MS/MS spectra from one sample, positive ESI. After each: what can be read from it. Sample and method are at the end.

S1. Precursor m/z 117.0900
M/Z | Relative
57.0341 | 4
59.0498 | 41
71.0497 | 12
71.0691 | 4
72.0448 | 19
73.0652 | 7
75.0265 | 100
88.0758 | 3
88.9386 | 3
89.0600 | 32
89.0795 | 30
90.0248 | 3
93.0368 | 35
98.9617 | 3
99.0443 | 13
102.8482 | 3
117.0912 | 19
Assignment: Ion C6H13O2+, likely [M+H]+ of C6H12O2; structure open. Much of the strong signal is not assigned to this ion. Observed at 3.2 min.

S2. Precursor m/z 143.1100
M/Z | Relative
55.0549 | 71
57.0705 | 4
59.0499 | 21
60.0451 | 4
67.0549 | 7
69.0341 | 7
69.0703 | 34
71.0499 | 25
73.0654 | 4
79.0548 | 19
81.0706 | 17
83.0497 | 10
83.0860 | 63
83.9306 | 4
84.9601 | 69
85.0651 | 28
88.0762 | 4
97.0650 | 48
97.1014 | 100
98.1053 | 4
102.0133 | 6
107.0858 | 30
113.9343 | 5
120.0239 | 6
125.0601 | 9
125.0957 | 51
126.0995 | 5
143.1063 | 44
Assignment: No annotation. Observed at 3.3 min.

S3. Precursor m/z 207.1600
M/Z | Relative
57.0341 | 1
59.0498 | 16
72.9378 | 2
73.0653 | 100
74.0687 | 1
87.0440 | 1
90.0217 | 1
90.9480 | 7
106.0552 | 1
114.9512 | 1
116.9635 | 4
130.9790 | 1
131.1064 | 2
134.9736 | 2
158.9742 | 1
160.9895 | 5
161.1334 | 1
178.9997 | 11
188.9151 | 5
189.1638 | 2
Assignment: Best ion formula, uncertain: C10H23O4+. This scan alone may not settle the call. (p = 0.67). Observed at 3.4 min.
Structure candidates for C10H22O4 [M+H]+, most likely first: COCC(C)OCC(C)OCC(C)O: 27%; 2-[2-(2-methoxypropoxy)propoxy]propan-1-ol, COC(C)COC(C)COC(C)CO: 5%; none of these: 68%
Assigned peaks: m/z 73.0653 C4H9O+; m/z 59.0498 C3H7O+

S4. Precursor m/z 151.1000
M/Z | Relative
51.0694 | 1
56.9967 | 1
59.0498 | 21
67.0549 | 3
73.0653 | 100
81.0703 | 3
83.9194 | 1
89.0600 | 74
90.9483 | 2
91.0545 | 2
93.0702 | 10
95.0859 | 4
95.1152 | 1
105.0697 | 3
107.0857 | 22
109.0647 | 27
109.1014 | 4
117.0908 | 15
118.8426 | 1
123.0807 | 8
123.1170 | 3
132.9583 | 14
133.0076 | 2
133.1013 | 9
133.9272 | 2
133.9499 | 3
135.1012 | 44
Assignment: Fragments with one fitting formula: 123.0807 C8H11O+, 107.0857 C8H11+, 93.0702 C7H9+. Observed at 3.2 min.

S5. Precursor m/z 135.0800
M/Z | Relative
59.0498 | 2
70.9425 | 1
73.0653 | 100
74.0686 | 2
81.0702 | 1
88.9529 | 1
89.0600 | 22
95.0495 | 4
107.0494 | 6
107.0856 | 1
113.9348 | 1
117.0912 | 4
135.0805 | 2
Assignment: The ion is C9H11O+. Observed at 3.2 min.

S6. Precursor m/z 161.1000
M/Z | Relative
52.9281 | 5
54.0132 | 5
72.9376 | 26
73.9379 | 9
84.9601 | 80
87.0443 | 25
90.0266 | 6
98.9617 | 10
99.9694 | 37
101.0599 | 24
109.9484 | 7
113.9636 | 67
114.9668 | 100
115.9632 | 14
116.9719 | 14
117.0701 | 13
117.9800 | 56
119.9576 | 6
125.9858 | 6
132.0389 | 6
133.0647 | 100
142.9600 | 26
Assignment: No annotation. Observed at 3.4 min.

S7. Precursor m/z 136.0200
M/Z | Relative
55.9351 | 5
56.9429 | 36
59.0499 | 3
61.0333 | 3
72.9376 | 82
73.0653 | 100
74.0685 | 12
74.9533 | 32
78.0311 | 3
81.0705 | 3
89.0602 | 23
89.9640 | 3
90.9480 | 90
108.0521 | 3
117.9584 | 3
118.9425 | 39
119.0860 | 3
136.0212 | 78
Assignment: No annotation. Observed at 3.3 min.

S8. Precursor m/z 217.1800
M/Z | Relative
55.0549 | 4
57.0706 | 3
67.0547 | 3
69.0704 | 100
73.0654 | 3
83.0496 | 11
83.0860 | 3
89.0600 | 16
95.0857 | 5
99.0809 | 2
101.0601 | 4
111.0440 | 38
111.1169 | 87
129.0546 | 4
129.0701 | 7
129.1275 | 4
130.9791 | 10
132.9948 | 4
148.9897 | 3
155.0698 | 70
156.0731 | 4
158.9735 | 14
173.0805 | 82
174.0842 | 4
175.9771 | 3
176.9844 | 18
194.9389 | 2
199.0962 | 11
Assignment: Ion C12H25O3+, likely [M+H]+ of C12H24O3; structure open. Observed at 3.2 min.

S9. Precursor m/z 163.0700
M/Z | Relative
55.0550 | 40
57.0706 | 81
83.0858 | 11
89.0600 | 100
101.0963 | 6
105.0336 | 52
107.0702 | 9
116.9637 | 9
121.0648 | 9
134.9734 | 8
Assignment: Fragments with one fitting formula: 107.0702 C4H11O3+, 89.0600 C4H9O2+. Observed at 3.2 min.

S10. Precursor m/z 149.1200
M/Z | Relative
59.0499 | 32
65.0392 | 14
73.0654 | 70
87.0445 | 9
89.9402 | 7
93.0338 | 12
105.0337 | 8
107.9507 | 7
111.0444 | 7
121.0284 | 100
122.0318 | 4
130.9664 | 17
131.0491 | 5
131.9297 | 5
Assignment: No annotation. Observed at 3.3 min.

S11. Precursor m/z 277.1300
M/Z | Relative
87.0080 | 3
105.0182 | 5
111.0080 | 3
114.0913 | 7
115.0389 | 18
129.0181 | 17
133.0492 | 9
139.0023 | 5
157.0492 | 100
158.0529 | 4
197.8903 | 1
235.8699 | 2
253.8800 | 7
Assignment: Fragments with one fitting formula: 115.0389 C5H7O3+, 105.0182 C3H5O4+. Observed at 3.3 min.

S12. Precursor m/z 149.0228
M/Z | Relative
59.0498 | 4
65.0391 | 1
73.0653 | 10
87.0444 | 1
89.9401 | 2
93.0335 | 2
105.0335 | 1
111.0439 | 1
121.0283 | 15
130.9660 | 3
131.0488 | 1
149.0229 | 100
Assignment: The ion is C8H5O3+. Observed at 3.4 min.

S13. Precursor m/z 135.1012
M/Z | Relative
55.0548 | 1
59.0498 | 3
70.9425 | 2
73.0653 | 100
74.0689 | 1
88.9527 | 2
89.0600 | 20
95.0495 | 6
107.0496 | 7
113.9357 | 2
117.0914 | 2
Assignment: [M+H]+ of C6H14O3, probably 2-(2-Ethoxyethoxy)ethanol, CCOCCOCCO. Class: Organooxygen compounds. (p = 0.80). Observed at 3.3 min.
Structure candidates for C6H14O3 [M+H]+, most likely first: 2-(2-Ethoxyethoxy)ethanol, CCOCCOCCO: 80%; none of these: 20%
Assigned peaks: m/z 89.0600 C4H9O2+; m/z 73.0653 C4H9O+

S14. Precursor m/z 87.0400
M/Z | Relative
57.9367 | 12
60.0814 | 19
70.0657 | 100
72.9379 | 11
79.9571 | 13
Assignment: No confident match or formula. Observed at 3.3 min.

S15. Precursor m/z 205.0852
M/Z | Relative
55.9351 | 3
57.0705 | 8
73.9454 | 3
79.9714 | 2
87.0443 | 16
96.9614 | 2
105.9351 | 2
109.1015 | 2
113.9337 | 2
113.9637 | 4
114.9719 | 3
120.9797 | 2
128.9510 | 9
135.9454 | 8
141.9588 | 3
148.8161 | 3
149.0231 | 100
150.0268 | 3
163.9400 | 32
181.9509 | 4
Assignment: Tentatively Monobutyl phthalate, CCCCOC(=O)c1ccccc1C(=O)O or a related isomer (C12H14O4, [M+H-H2O]+). Class: Benzene and substituted derivatives. (p = 0.67). Observed at 3.4 min.
Structure candidates for C12H14O4 [M+H-H2O]+, most likely first: Monobutyl phthalate, CCCCOC(=O)c1ccccc1C(=O)O: 30%; none of these: 70%
Assigned peaks: m/z 149.0231 C8H5O3+; m/z 87.0443 C4H7O2+; m/z 57.0705 C4H9+

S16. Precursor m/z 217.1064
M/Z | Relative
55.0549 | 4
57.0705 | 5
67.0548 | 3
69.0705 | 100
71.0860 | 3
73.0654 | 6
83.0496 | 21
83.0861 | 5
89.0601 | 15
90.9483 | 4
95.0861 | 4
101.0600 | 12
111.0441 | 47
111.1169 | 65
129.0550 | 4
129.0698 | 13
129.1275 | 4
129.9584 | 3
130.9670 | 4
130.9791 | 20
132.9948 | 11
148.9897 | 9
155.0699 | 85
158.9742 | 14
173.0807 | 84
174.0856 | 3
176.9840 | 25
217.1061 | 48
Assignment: Ion C10H17O5+, likely [M+H]+ of C10H16O5; structure open. (p = 0.88). Observed at 3.4 min.
Structure candidates, most likely first: Lactone G (AA-DEG), O=C1CCCCC(=O)OCCOCCO1 as [M+H]+: 30%; bis(2-hydroxyethyl) hexanedioate, O=C(CCCCC(=O)OCCO)OCCO as [M+H-H2O]+: 10%; 6-[2-(2-hydroxyethoxy)ethoxy]-6-oxohexanoic acid, O=C(O)CCCCC(=O)OCCOCCO as [M+H-H2O]+: 3%; none of these: 57%
Assigned peaks: m/z 217.1061 C10H17O5+ (precursor); m/z 173.0807 C8H13O4+; m/z 155.0699 C8H11O3+; m/z 111.1169 C8H15+; m/z 111.0441 C6H7O2+; m/z 101.0600 C5H9O2+; m/z 89.0601 C4H9O2+; m/z 83.0861 C6H11+; m/z 83.0496 C5H7O+; m/z 73.0654 C4H9O+; m/z 69.0705 C5H9+; m/z 57.0705 C4H9+

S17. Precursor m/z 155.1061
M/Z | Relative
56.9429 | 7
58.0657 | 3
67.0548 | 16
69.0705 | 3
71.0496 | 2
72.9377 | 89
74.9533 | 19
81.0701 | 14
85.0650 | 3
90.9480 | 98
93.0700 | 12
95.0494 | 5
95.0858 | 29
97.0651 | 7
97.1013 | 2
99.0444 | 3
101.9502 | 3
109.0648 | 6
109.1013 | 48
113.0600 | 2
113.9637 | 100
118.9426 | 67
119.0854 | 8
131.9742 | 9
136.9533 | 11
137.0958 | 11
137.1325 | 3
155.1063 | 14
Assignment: Ion C9H15O2+, likely [M+H]+ of C9H14O2; structure open. Much of the strong signal is not assigned to this ion. Observed at 3.3 min.

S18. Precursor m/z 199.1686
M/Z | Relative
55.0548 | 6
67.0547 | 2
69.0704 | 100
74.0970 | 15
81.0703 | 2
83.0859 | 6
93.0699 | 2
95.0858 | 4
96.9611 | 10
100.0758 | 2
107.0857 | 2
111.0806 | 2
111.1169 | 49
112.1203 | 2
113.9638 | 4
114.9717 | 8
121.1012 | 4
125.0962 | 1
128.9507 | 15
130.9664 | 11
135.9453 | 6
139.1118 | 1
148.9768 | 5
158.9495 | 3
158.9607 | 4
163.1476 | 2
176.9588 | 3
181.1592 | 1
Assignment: Ion C12H23O2+, likely [M+H]+ of C12H22O2; structure open. (p = 0.89). Observed at 3.2 min.
Assigned peaks: m/z 121.1012 C9H13+; m/z 111.1169 C8H15+; m/z 95.0858 C7H11+; m/z 83.0859 C6H11+; m/z 69.0704 C5H9+; m/z 55.0548 C4H7+

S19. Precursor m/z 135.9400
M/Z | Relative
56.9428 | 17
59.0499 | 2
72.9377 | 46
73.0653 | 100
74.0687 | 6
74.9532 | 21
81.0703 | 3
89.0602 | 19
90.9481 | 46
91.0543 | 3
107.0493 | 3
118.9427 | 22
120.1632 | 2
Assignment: Unassigned. Observed at 3.3 min.

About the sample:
The study covers: Bacteria, Fungi
Acquired on: Q Exactive Plus
Sample: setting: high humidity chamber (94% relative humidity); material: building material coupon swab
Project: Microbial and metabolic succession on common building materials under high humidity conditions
